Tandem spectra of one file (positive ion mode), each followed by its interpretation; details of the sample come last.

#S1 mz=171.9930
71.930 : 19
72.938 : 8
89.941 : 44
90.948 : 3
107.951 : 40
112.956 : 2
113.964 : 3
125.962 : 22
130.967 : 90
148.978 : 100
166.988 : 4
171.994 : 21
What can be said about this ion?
Reads as inorganic or metal-containing ion. It comes off at 6.1 min.

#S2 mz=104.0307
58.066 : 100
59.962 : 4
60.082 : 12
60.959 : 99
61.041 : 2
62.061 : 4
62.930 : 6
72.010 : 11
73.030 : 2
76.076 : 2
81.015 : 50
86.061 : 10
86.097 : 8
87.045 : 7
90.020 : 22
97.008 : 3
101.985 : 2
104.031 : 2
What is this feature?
Formula: undetermined. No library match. It comes off at 6.1 min.

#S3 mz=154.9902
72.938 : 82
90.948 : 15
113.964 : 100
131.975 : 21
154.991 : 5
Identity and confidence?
Reads as inorganic or metal-containing ion. It comes off at 6.2 min.

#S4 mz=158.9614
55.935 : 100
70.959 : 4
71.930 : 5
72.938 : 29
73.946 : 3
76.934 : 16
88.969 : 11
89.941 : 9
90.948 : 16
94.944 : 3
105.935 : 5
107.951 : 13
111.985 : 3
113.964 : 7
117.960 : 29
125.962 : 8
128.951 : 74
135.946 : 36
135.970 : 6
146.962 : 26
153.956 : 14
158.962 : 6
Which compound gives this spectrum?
Reads as inorganic or metal-containing ion. It comes off at 6.1 min.

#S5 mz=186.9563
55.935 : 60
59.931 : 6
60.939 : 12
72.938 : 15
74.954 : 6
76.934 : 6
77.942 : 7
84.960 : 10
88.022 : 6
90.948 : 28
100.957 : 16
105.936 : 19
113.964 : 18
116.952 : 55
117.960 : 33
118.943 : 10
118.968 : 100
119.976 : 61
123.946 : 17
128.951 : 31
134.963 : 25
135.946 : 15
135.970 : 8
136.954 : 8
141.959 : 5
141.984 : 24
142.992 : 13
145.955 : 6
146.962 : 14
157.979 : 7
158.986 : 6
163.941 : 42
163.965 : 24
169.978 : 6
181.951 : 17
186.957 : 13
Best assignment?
Reads as inorganic or metal-containing ion. It comes off at 6.1 min.

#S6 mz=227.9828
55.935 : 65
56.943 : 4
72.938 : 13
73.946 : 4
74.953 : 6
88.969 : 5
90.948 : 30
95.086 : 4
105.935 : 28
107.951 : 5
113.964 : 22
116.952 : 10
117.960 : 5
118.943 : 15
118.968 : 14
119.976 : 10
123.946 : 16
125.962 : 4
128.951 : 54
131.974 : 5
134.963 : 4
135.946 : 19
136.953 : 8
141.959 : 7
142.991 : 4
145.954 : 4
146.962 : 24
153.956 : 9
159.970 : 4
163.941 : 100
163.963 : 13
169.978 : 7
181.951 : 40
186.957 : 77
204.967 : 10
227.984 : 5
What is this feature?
Reads as inorganic or metal-containing ion. It comes off at 6.2 min.

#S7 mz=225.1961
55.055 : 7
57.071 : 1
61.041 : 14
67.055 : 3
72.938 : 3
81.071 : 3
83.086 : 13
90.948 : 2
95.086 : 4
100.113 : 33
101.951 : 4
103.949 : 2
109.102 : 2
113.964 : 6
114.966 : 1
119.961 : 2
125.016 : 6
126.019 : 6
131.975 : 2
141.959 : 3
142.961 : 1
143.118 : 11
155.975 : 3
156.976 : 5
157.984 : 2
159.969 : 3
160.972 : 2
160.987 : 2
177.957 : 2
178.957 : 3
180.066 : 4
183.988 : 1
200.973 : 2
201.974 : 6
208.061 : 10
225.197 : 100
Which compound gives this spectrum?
Tentatively Dicyclohexylurea, O=C(NC1CCCCC1)NC1CCCCC1 (C13H24N2O, [M+H]+). It comes off at 6.1 min.
Assigned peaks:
  225.197 C13H25N2O+ precursor
  143.118 C7H15N2O+ (loss of C6H10)
  109.102 C8H13+
  100.113 C6H14N+
  95.086 C7H11+
  83.086 C6H11+
  81.071 C6H9+
  67.055 C5H7+
  55.055 C4H7+
Possible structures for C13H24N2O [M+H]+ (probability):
  Dicyclohexylurea, O=C(NC1CCCCC1)NC1CCCCC1: 68%
  something else: 32%

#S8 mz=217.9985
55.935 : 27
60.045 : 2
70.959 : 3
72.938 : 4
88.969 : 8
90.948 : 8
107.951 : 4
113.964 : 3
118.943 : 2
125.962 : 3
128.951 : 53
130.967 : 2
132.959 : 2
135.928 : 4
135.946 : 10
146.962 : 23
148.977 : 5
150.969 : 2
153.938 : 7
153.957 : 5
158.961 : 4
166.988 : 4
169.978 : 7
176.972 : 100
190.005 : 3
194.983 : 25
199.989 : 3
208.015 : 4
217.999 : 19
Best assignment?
Reads as inorganic or metal-containing ion. It comes off at 6.1 min.

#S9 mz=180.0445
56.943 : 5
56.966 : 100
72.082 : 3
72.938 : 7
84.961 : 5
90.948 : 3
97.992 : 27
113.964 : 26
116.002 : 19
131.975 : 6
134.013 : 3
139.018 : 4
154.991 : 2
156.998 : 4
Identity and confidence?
Probably not a sample metabolite as such: calcium adduct ion, CaC6H10N3O+. It comes off at 6.2 min.

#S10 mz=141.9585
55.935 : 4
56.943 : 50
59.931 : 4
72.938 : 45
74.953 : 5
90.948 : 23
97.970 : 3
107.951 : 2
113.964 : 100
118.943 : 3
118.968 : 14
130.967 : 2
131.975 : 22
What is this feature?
Reads as inorganic or metal-containing ion. It comes off at 6.2 min.

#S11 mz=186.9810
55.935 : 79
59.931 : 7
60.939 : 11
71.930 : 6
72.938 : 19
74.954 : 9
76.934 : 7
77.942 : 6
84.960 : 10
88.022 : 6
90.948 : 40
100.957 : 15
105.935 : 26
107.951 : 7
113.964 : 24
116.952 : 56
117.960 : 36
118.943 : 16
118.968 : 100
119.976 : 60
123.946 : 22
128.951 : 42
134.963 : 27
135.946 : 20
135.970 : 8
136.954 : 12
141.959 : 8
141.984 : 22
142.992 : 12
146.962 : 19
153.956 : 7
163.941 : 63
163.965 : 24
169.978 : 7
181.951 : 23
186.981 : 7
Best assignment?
Reads as inorganic or metal-containing ion. It comes off at 6.1 min.

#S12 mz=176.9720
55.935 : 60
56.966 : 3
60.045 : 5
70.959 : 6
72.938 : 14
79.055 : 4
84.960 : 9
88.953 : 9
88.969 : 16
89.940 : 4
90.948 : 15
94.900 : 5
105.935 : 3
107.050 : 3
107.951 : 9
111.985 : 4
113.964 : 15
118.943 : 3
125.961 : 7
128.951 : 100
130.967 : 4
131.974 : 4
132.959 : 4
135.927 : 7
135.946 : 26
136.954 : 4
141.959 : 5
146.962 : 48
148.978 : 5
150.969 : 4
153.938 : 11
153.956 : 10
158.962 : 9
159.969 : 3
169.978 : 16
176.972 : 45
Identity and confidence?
Reads as inorganic or metal-containing ion. It comes off at 6.2 min.

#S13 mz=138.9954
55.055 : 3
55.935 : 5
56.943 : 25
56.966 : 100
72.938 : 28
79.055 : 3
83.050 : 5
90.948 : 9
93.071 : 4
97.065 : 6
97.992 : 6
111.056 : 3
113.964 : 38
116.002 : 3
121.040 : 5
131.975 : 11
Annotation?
Reads as inorganic or metal-containing ion. It comes off at 6.2 min.

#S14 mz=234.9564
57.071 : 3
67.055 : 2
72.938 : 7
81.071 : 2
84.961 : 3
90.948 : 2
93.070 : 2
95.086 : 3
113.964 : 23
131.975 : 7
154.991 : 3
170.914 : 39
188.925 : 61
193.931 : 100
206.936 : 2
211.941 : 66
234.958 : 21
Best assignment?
Reads as inorganic or metal-containing ion. It comes off at 6.2 min.

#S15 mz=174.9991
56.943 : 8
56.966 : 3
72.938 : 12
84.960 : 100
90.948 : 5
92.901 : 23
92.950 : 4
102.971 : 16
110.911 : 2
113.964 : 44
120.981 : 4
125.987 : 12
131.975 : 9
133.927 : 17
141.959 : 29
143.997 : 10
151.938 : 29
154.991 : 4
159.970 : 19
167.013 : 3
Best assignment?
Reads as inorganic or metal-containing ion. It comes off at 6.1 min.

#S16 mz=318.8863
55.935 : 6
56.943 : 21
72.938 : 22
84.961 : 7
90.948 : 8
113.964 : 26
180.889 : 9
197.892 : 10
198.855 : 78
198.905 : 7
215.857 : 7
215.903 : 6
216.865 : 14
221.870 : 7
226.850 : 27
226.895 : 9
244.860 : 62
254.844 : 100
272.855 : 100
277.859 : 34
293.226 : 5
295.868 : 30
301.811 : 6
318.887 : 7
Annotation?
Reads as inorganic or metal-containing ion. It comes off at 6.1 min.

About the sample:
Sample origin: Mus musculus
Mass spectrometer: Q Exactive Plus
Preparation in this study: Two-step extraction (water/methanol then dichloromethane/methanol) after bead homogenization, combined and resuspended in 1:1 methanol:water; Vanquish UHPLC, Kinetex C8 column, 7.5 min gradient, Q Exactive Plus, positive mode ddMS2.
Latitude and longitude as deposited: 35.19 N, 97.44 W
Material: lung tissue
Method: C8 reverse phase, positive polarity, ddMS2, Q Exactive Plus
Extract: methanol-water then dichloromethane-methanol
Treatment: uninfected control
Health: healthy
Title: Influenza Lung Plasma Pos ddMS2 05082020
